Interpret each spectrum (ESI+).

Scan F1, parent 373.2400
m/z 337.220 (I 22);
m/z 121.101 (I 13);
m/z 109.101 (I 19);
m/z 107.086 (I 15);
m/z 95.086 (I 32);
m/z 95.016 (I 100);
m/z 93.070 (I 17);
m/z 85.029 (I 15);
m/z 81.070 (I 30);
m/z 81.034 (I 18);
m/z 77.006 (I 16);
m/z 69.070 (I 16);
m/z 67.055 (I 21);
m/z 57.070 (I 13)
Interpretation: Losses from the precursor: 2 H2O to 337.220. Low-mass fragments fit 121.101 C9H13+, 109.101 C8H13+, 107.086 C8H11+, 95.086 C7H11+, 93.070 C7H9+, 85.029 C4H5O2+, 81.070 C6H9+, 81.034 C5H5O+, 69.070 C5H9+, 67.055 C5H7+, 57.070 C4H9+. Ranked ion formulas (unconfirmed): C20H37O4S+, score 0.15. Retention 4.8 min.

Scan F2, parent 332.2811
m/z 173.011 (I 29);
m/z 121.101 (I 24) C9H13+;
m/z 109.101 (I 42) C8H13+;
m/z 107.086 (I 20) C8H11+;
m/z 99.044 (I 21) C5H7O2+;
m/z 98.984 (I 100);
m/z 95.086 (I 67) C7H11+;
m/z 93.070 (I 20) C7H9+;
m/z 85.065 (I 25) C5H9O+;
m/z 83.086 (I 23) C6H11+;
m/z 81.070 (I 57) C6H9+;
m/z 69.070 (I 24) C5H9+;
m/z 67.055 (I 26) C5H7+;
m/z 57.070 (I 27) C4H9+
Interpretation: C18H38NO4+; most likely C18H34O4 as [M+NH4]+. No structure assigned. Confidence 0.94. Retention 4.8 min.

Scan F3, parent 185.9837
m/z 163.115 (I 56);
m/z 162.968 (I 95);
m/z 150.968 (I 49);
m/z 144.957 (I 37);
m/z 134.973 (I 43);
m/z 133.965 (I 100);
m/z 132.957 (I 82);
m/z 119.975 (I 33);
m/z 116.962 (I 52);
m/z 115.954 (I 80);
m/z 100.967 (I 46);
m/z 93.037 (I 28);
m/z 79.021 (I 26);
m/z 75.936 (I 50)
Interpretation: Reads as inorganic or metal-containing ion. Confidence 0.80. Retention 4.8 min.

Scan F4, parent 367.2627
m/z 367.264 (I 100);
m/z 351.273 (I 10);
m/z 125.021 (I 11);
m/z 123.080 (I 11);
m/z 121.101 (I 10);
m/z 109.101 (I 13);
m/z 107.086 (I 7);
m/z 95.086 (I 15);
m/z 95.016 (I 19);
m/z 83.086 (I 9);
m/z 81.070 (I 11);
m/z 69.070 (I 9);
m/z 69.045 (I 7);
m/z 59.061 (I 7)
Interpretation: Low-mass fragments fit 121.101 C9H13+, 109.101 C8H13+, 107.086 C8H11+, 95.086 C7H11+, 83.086 C6H11+, 81.070 C6H9+, 69.070 C5H9+, 69.045 C3H5N2+, 59.061 C2H7N2+. Retention 4.9 min.

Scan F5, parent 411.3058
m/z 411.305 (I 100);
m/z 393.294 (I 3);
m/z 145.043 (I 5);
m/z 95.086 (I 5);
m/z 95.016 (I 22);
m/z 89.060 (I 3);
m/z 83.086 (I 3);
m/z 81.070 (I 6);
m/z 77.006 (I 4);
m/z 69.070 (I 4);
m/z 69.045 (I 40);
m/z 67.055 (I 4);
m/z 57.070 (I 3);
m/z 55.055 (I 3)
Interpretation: Low-mass fragments fit 95.086 C7H11+, 89.060 C4H9O2+, 83.086 C6H11+, 81.070 C6H9+, 69.070 C5H9+, 69.045 C3H5N2+, 67.055 C5H7+, 57.070 C4H9+, 55.055 C4H7+. Retention 4.9 min.

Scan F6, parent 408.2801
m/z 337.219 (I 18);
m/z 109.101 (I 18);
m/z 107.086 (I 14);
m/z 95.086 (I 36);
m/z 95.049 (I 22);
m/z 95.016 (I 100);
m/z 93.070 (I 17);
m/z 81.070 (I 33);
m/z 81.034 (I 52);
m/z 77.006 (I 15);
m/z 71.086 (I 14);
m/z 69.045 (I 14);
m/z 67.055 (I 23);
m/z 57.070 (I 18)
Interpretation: Low-mass fragments fit 109.101 C8H13+, 107.086 C8H11+, 95.086 C7H11+, 93.070 C7H9+, 81.070 C6H9+, 81.034 C5H5O+, 71.086 C5H11+, 69.045 C3H5N2+, 67.055 C5H7+, 57.070 C4H9+. Ranked ion formulas (unconfirmed): C20H42NO5S+, score 0.08. Retention 4.5 min.

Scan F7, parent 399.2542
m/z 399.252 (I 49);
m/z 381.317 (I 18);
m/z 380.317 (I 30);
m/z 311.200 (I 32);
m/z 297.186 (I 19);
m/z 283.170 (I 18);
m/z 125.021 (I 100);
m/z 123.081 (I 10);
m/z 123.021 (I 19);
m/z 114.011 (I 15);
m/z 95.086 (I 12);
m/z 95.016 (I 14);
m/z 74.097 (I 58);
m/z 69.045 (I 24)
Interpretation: Tentative composition C25H35O4+. Much of the strong signal is not assigned to this ion. Retention 4.8 min.

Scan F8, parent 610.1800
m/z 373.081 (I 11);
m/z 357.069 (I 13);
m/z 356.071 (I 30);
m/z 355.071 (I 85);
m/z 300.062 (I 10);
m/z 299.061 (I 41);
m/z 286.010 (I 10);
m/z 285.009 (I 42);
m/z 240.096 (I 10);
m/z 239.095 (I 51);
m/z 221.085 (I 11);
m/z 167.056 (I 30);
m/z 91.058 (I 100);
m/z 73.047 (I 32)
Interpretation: Reads as siloxane background ion. Confidence 0.95. Retention 4.6 min.

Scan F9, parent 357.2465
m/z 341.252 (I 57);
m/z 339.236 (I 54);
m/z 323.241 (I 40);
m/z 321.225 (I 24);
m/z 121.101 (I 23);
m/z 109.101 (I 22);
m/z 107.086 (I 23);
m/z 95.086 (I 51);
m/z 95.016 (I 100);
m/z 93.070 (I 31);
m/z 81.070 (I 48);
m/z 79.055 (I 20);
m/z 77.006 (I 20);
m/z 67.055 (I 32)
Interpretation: Losses from the precursor: H2O to 339.236, 2 H2O to 321.225. Ranked ion formulas (unconfirmed): C20H37O3S+, score 0.72. Under C20H37O3S+: fragments: 339.236 C20H35O2S+, 321.225 C20H33OS+, 121.101 C9H13+, 109.101 C8H13+, 107.086 C8H11+, 95.086 C7H11+, 95.016 C2H7O2S+, 93.070 C7H9+, 81.070 C6H9+, 79.055 C6H7+, 77.006 C2H5OS+, 67.055 C5H7+. Retention 4.5 min.

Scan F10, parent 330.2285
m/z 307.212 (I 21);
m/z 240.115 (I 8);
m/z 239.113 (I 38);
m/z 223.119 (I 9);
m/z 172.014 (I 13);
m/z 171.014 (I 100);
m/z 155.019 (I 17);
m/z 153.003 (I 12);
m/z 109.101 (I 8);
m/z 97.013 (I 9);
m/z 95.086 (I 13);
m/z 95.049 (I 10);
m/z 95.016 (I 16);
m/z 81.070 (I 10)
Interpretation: Tentative composition C17H32NO5+. Much of the strong signal is not assigned to this ion. Retention 4.6 min.

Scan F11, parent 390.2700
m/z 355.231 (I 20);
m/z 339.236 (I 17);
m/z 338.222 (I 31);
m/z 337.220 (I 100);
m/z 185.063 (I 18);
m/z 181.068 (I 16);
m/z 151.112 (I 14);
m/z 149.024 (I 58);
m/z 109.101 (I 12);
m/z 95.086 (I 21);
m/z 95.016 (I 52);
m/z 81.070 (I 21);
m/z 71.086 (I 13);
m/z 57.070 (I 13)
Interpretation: Low-mass fragments fit 109.101 C8H13+, 95.086 C7H11+, 81.070 C6H9+, 71.086 C5H11+, 57.070 C4H9+. Ranked ion formulas (unconfirmed): C20H40NO4S+, score 0.26. Retention 4.7 min.

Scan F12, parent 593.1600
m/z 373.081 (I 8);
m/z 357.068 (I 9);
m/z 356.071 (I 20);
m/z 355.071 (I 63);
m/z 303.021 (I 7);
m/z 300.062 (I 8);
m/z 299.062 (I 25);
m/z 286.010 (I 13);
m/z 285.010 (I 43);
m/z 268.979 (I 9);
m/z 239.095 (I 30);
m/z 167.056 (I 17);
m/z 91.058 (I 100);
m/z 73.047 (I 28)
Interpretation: Reads as siloxane background ion. Confidence 0.95. Retention 4.7 min.

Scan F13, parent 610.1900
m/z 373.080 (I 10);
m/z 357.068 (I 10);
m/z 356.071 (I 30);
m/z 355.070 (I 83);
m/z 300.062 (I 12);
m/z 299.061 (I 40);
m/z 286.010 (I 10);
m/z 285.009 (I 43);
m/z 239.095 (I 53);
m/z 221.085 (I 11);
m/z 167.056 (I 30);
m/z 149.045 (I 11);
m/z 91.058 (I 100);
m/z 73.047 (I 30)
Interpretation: Reads as siloxane background ion. Confidence 0.95. Retention 4.5 min.

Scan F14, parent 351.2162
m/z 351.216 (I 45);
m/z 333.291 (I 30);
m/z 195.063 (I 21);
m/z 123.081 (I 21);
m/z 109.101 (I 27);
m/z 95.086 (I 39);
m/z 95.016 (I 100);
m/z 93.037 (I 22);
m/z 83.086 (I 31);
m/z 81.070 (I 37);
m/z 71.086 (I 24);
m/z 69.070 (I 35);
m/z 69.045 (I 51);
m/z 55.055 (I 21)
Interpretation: Low-mass fragments fit 123.081 C8H11O+, 109.101 C8H13+, 95.086 C7H11+, 83.086 C6H11+, 81.070 C6H9+, 71.086 C5H11+, 69.070 C5H9+, 69.045 C3H5N2+, 55.055 C4H7+. Retention 4.8 min.

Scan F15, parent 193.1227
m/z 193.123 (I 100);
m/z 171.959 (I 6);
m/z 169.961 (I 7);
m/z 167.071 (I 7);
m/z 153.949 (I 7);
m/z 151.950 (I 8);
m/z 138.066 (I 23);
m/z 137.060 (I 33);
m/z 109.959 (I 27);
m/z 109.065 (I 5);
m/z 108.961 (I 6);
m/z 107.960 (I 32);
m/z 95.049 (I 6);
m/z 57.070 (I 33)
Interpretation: C12H17O2+; most likely C12H16O2 as [M+H]+. No structure assigned. Retention 4.9 min.

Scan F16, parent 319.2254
m/z 319.224 (I 100) C18H32NaO3+ (precursor);
m/z 129.055 (I 6) C6H9O3+;
m/z 123.117 (I 8) C9H15+;
m/z 123.080 (I 7) C8H11O+;
m/z 113.060 (I 28) C6H9O2+;
m/z 111.044 (I 5) C6H7O2+;
m/z 109.101 (I 12) C8H13+;
m/z 95.086 (I 13) C7H11+;
m/z 95.016 (I 7);
m/z 85.065 (I 6) C5H9O+;
m/z 81.070 (I 10) C6H9+;
m/z 69.070 (I 8) C5H9+;
m/z 57.070 (I 7) C4H9+;
m/z 57.034 (I 10) C3H5O+
Interpretation: Tentative composition C18H32NaO3+. Another ion of the same compound would help confirm this. Confidence 0.88. Retention 4.8 min.

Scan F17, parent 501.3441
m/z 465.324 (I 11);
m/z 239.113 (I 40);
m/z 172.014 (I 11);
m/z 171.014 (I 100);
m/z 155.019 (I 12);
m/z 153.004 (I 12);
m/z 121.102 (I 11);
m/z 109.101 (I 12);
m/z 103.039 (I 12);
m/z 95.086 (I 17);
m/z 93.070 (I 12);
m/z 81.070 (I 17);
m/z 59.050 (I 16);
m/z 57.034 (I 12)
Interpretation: Losses from the precursor: 2 H2O to 465.324. Low-mass fragments fit 121.102 C9H13+, 109.101 C8H13+, 103.039 C4H7O3+, 95.086 C7H11+, 93.070 C7H9+, 81.070 C6H9+, 59.050 C3H7O+, 57.034 C3H5O+. Ranked ion formulas (unconfirmed): C28H45N4O4+, score 0.12. Retention 4.8 min.

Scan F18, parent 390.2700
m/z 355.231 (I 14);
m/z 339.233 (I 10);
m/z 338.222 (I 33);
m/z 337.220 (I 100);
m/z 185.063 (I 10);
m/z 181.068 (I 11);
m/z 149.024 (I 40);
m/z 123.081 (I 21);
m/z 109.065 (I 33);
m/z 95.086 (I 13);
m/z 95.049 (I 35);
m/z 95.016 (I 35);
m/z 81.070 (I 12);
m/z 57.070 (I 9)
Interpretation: Losses from the precursor: H2O + NH3 to 355.231. Low-mass fragments fit 95.086 C7H11+, 81.070 C6H9+, 57.070 C4H9+. Ranked ion formulas (unconfirmed): C20H40NO4S+, score 0.15. Retention 4.6 min.

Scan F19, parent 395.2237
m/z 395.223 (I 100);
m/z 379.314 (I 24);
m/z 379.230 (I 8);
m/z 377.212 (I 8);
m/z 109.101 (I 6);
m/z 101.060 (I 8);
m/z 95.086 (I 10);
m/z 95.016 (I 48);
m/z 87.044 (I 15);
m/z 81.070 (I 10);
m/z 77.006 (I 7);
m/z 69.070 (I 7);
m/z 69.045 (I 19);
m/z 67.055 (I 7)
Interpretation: Losses from the precursor: H2O to 377.212. Low-mass fragments fit 109.101 C8H13+, 95.086 C7H11+, 87.044 C4H7O2+, 81.070 C6H9+, 69.070 C5H9+, 69.045 C3H5N2+, 67.055 C5H7+. Retention 4.5 min.

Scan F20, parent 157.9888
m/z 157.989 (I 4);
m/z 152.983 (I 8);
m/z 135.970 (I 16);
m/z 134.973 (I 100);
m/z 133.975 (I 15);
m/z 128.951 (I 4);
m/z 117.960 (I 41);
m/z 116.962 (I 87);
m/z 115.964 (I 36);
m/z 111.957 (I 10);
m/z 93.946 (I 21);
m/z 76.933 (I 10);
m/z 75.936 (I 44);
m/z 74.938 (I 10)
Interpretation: Reads as inorganic or metal-containing ion. Confidence 0.80. Retention 4.7 min.

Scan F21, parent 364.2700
m/z 328.274 (I 21);
m/z 109.101 (I 17) C8H13+;
m/z 99.044 (I 21) C5H7O2+;
m/z 95.086 (I 35) C7H11+;
m/z 95.049 (I 18) C6H7O+;
m/z 95.016 (I 100);
m/z 85.065 (I 22) C5H9O+;
m/z 83.086 (I 18) C6H11+;
m/z 81.070 (I 40) C6H9+;
m/z 71.050 (I 21) C4H7O+;
m/z 69.070 (I 28) C5H9+;
m/z 67.055 (I 25) C5H7+;
m/z 57.070 (I 33) C4H9+;
m/z 55.055 (I 21) C4H7+
Interpretation: C18H38NO6+; most likely C18H34O6 as [M+NH4]+. No structure assigned. Confidence 0.98. Retention 4.8 min.

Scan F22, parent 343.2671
m/z 327.270 (I 13);
m/z 326.259 (I 20);
m/z 109.101 (I 14) C8H13+;
m/z 99.044 (I 11) C5H7O2+;
m/z 98.984 (I 13);
m/z 97.013 (I 25);
m/z 96.015 (I 18);
m/z 95.086 (I 22) C7H11+;
m/z 95.016 (I 100) C2H7O2S+;
m/z 83.086 (I 10) C6H11+;
m/z 81.070 (I 22) C6H9+;
m/z 77.006 (I 15) C2H5OS+;
m/z 69.070 (I 10) C5H9+;
m/z 67.055 (I 12) C5H7+
Interpretation: Tentative composition C20H39O2S+. A better scan would help confirm this. Confidence 0.70. Retention 4.8 min.
Chance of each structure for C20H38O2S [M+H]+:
11% CCCCCC=CCC=CCCCCCCCCS(=O)CCO (in silico)
89% none of these

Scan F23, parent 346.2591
m/z 327.259 (I 22);
m/z 109.101 (I 21) C8H13+;
m/z 99.044 (I 26) C5H7O2+;
m/z 97.013 (I 47) CH5O5+;
m/z 96.015 (I 15);
m/z 95.086 (I 37) C7H11+;
m/z 95.049 (I 26) C6H7O+;
m/z 95.016 (I 100);
m/z 83.086 (I 15) C6H11+;
m/z 81.070 (I 37) C6H9+;
m/z 77.006 (I 16);
m/z 69.070 (I 20) C5H9+;
m/z 67.055 (I 19) C5H7+;
m/z 57.070 (I 18) C4H9+
Interpretation: The ion is C18H36NO5+. Another ion of the same compound would help confirm this. Confidence 0.97. Retention 4.7 min.

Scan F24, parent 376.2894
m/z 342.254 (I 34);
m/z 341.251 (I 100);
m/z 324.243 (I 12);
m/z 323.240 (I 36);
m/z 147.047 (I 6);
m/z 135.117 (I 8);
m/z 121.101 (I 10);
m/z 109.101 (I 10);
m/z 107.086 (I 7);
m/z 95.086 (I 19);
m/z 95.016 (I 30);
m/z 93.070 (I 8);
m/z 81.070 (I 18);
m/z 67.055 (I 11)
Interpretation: Losses from the precursor: H2O + NH3 to 341.251. Low-mass fragments fit 135.117 C10H15+, 121.101 C9H13+, 109.101 C8H13+, 107.086 C8H11+, 95.086 C7H11+, 93.070 C7H9+, 81.070 C6H9+, 67.055 C5H7+. Retention 4.8 min.

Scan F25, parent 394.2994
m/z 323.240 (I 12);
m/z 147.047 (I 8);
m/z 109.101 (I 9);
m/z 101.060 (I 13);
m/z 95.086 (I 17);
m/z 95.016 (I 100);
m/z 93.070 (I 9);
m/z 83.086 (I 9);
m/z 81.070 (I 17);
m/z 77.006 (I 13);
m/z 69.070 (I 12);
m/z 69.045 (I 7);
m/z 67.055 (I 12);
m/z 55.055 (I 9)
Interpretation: Low-mass fragments fit 109.101 C8H13+, 95.086 C7H11+, 93.070 C7H9+, 83.086 C6H11+, 81.070 C6H9+, 69.070 C5H9+, 69.045 C3H5N2+, 67.055 C5H7+, 55.055 C4H7+. Ranked ion formulas (unconfirmed): C20H44NO4S+, score 0.19. Retention 4.7 min.

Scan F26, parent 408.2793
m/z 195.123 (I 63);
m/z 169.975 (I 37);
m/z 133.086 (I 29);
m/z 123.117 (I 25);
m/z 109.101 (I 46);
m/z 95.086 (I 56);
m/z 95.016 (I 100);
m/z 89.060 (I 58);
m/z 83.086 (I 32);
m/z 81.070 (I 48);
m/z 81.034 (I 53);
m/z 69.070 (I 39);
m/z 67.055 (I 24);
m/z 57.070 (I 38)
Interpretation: Low-mass fragments fit 123.117 C9H15+, 109.101 C8H13+, 95.086 C7H11+, 89.060 C4H9O2+, 83.086 C6H11+, 81.070 C6H9+, 81.034 C5H5O+, 69.070 C5H9+, 67.055 C5H7+, 57.070 C4H9+. Ranked ion formulas (unconfirmed): C20H42NO5S+, score 0.14. Retention 4.9 min.

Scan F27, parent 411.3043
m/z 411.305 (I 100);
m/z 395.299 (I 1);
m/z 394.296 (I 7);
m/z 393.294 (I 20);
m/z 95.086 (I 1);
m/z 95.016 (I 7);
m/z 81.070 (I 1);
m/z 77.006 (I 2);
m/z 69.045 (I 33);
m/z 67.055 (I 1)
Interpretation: Losses from the precursor: H2O to 393.294. Low-mass fragments fit 69.045 C3H5N2+. Ranked ion formulas (unconfirmed): C23H43N2O2S+, score 0.33. Retention 4.5 min.

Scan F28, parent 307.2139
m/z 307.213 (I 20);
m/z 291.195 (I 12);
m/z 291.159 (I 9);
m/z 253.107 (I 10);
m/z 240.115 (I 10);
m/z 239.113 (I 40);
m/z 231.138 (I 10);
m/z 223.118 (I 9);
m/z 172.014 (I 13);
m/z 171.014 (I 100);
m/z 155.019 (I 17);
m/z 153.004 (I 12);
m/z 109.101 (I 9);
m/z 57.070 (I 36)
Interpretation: Low-mass fragments fit 109.101 C8H13+, 57.070 C4H9+. Retention 4.9 min.

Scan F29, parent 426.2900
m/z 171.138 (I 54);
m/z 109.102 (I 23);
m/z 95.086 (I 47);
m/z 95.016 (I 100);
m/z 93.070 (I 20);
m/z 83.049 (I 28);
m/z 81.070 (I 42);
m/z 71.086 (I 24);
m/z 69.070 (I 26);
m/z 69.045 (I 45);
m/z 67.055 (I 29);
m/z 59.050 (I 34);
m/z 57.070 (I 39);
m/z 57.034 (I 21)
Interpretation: Low-mass fragments fit 109.102 C8H13+, 95.086 C7H11+, 93.070 C7H9+, 81.070 C6H9+, 71.086 C5H11+, 69.070 C5H9+, 69.045 C3H5N2+, 67.055 C5H7+, 59.050 C3H7O+, 57.070 C4H9+, 57.034 C3H5O+. Retention 4.9 min.

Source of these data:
Acquired on: Q Exactive
Preparation in this study: Thermo Vanquish UHPLC coupled to Q Exactive, data-dependent acquisition, positive ionisation mode.
Sample metadata: method: Q Exactive, Vanquish, DDA, positive mode
Project: cyclic peptide 94NPD2 - positive mode
Repository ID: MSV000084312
